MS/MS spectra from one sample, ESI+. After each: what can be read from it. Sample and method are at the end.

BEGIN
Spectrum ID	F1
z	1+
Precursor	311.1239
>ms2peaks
311.1248 | 100 (C14H19N2O6+ (precursor)) / 293.1136 | 14 (C14H17N2O5+ (loss of H2O)) / 293.1491 | 14 / 279.0982 | 11 (C13H15N2O5+ (loss of CH4O)) / 131.0858 | 7 (C10H11+ (loss of C4H8N2O6))
275.1390 | 6 / 265.1202 | 6 (C13H17N2O4+ (loss of CH2O2)) / 149.0966 | 5 (C10H13O+ (loss of C4H6N2O5)) / 279.1336 | 5 / 265.0869 | 5
283.0963 | 4 / 251.1032 | 4 (C12H15N2O4+ (loss of C2H4O2)) / 267.1351 | 4 (C13H19N2O4+ (loss of CO2)) / 293.0823 | 3
END
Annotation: Best ion formula, uncertain: C14H19N2O6+. tR 3.4 min.

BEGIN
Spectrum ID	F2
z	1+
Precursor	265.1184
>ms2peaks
265.1183 | 100 (C13H17N2O4+ (precursor)) / 247.1078 | 14 (C13H15N2O3+ (loss of H2O)) / 221.1286 | 11 (C12H17N2O2+ (loss of CO2)) / 247.1440 | 9 / 219.1127 | 4 (C12H15N2O2+ (loss of CH2O2))
205.0971 | 3 (C11H13N2O2+ (loss of C2H4O2)) / 237.1230 | 3 / 233.0914 | 3 / 219.1014 | 2 / 229.0970 | 2 (C13H13N2O2+ (loss of 2 H2O))
220.0966 | 2 (C12H14NO3+ (loss of CH3NO)) / 230.0139 | 2 / 176.1071 | 2 (C11H14NO+ (loss of C2H3NO3)) / 204.1017 | 2 (C12H14NO2+ (loss of CH3NO2))
END
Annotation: Ion formula C13H17N2O4+; adduct and structure open. A better scan would help confirm this. tR 3.5 min.

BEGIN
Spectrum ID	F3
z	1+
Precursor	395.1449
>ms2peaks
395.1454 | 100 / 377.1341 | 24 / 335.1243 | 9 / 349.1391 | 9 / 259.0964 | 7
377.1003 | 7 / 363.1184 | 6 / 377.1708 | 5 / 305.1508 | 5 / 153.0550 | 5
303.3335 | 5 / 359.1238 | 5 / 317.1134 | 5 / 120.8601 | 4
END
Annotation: Neutral losses: C2H4O2 to 335.1243. Low-mass fragments fit 153.0550 C8H9O3+. No confident formula. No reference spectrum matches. tR 3.6 min.

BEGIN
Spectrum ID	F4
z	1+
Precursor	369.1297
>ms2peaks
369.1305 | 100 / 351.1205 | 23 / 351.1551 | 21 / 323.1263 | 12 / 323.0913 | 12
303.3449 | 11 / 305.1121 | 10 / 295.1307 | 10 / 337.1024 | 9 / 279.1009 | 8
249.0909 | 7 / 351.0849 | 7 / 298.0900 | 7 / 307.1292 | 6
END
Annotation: Neutral losses: H2O to 351.1205, CH2O2 to 323.1263, C2H2O3 to 295.1307. No confident formula. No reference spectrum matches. tR 3.8 min.

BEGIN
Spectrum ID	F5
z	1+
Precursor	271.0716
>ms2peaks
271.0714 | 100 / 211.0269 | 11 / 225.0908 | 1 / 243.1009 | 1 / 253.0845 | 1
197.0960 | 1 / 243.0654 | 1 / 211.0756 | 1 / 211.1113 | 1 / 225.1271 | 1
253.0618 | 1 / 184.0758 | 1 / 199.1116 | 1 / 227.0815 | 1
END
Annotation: Tentative formulas, best first: C14H11N2O4+, score 0.88. Top candidate: [M+H]+ of C14H10N2O4. Assuming C14H11N2O4+: fragment formulas: 253.0618 C14H9N2O3+, 227.0815 C13H11N2O2+, 184.0758 C12H10NO+. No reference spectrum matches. tR 3.8 min.

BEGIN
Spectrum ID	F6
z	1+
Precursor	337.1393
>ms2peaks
337.1396 | 100 (C16H21N2O6+ (precursor)) / 319.1296 | 14 (C16H19N2O5+ (loss of H2O)) / 305.1130 | 6 (C15H17N2O5+ (loss of CH4O)) / 291.1338 | 5 (C15H19N2O4+ (loss of CH2O2)) / 319.1631 | 3
291.0993 | 3 (C14H15N2O5+ (loss of C2H6O)) / 303.3373 | 3 / 319.0938 | 3 / 277.1190 | 3 (C14H17N2O4+ (loss of C2H4O2)) / 301.1183 | 3 (C16H17N2O4+ (loss of 2 H2O))
293.1495 | 2 (C15H21N2O4+ (loss of CO2)) / 259.1075 | 2 / 263.1052 | 2 / 276.1236 | 2 (C15H18NO4+ (loss of CH3NO2))
END
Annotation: Best ion formula, uncertain: C16H21N2O6+. tR 3.8 min.

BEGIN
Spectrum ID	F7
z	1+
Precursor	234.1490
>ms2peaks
234.1489 | 100 (C14H20NO2+ (precursor)) / 216.1020 | 3 / 206.1177 | 3 (C12H16NO2+ (loss of C2H4)) / 188.1070 | 3 (C12H14NO+ (loss of C2H6O)) / 174.0914 | 2 (C11H12NO+ (loss of C3H8O))
202.0862 | 2 / 160.0757 | 2 (C10H10NO+ (loss of C4H10O)) / 206.0811 | 1 / 216.1380 | 1 (C14H18NO+ (loss of H2O)) / 188.0704 | 1
192.0652 | 1 / 189.0910 | 1 (C12H13O2+ (loss of C2H7N)) / 190.0864 | 1 (C11H12NO2+ (loss of C3H8)) / 178.0862 | 1 (C10H12NO2+ (loss of C4H8))
END
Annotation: Ion formula C14H20NO2+; adduct and structure open. tR 3.9 min.

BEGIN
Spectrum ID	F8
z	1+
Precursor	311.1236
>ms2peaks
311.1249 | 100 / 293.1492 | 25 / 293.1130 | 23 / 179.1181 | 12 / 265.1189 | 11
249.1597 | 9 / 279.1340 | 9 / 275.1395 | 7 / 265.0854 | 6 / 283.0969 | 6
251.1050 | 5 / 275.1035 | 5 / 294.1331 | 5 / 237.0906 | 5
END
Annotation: Best ion formula, uncertain: C14H19N2O6+. tR 4.0 min.

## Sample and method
Listed for the study as a whole: Synechococcus, environmental samples
MS platform: Orbitrap QExactive HF
Preparation in this study: Solid-phase extracted DOM and algal extracts, reversed-phase LC, Orbitrap Q Exactive HF, positive mode MS2.
Material: mixture of algal extract and marine DOM
Study: DOM Interlab-LCMS 2021 - lab15
Accession: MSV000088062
